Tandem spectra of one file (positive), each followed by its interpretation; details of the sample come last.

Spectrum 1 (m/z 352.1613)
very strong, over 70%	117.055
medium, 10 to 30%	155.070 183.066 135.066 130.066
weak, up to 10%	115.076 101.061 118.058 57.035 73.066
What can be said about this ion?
By mass alone: 130.066 C9H8N+, 117.055 C5H9O3+, 115.076 C6H11O2+, 101.061 C5H9O2+. Candidate ion formulas, none certain: C14H26NO9+ (73% of fragment height). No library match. RT 4.2 min.

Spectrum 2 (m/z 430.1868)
very strong, over 70%	255.102 [C16H15O3+]
strong, 30 to 70%	287.128 [C17H19O4+] 227.107 [C15H15O2+]
medium, 10 to 30%	256.105 170.045 [C7H8NO4+] 384.181 [C22H26NO5+] 217.050 [C12H9O4+] 352.155 [C21H22NO4+] 199.112 [C14H15O+] 380.149 [C22H22NO5+]
What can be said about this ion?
Likely formula C23H27NO7 ([M+H]+, ion C23H28NO7+). RT 4.2 min.

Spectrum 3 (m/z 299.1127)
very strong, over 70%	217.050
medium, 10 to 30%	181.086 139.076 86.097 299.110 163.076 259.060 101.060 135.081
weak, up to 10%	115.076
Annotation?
Reads as calcium adduct ion (CaC8H23N2O7+). RT 4.2 min.

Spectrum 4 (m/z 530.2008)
very strong, over 70%	530.200 [C25H33NNaO10+ precursor]
strong, 30 to 70%	470.179 [C23H29NNaO8+]
medium, 10 to 30%	369.132 [C19H22NaO6+] 512.186 301.142 [C16H22NaO4+] 317.058 528.185 208.058 [C8H11NNaO4+] 115.076 [C6H11O2+] 471.179
Identity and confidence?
Likely formula C25H33NO10 ([M+Na]+, ion C25H33NNaO10+). RT 4.2 min.

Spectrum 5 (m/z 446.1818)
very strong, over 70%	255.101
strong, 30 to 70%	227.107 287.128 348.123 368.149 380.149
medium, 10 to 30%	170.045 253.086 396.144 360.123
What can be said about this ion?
Reads as calcium adduct ion (CaC17H32N3O8+). RT 4.3 min.

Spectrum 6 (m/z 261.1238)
very strong, over 70%	120.081 [C8H10N+] 261.123 [C14H17N2O3+ precursor] 217.050
strong, 30 to 70%	245.044 86.061 [C4H8NO+]
medium, 10 to 30%	101.060 [C5H9O2+] 73.066 [C4H9O+] 86.097 [C5H12N+] 114.055 [C5H8NO2+] 87.045 [C4H7O2+]
Best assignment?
Likely formula C14H16N2O3 ([M+H]+, ion C14H17N2O3+). A better scan would help confirm this. RT 4.3 min.
Possible structures for C14H16N2O3 [M+H]+ (probability): cyclo(Phe-4-Hyp), O=C1C(Cc2ccccc2)N=C(O)C2CC(O)CN12, p=0.23; cyclo(-L-Phe-D-6-Hyp), O=C1C(Cc2ccccc2)N=C(O)C2(O)CCCN12, p=0.21; something else, p=0.56

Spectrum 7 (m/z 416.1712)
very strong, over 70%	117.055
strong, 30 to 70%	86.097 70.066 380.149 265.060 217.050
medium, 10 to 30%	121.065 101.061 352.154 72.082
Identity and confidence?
By mass alone: 121.065 C8H9O+, 117.055 C5H9O3+, 101.061 C5H9O2+, 86.097 C5H12N+. Often a marker: 86.097 (leucine or isoleucine immonium); isomers are possible. No confident formula. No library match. RT 4.3 min.

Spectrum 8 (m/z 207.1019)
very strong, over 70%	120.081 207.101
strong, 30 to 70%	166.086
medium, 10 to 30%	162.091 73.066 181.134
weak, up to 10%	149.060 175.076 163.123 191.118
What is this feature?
No confident formula. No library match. RT 4.3 min.

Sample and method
Sample origin: Fusarium fujikuroi
Mass spectrometer: Q Exactive
Sample metadata: treatment: conditioned medium of R. solanacearum ΔrmyA mutant (no ralsolamycin); medium: low-nitrogen ICI medium (6 mM NH4NO3); material: culture extract
Project: Fusarium
Keywords: Co-Culture 10% ICI 100% ICI
Accession: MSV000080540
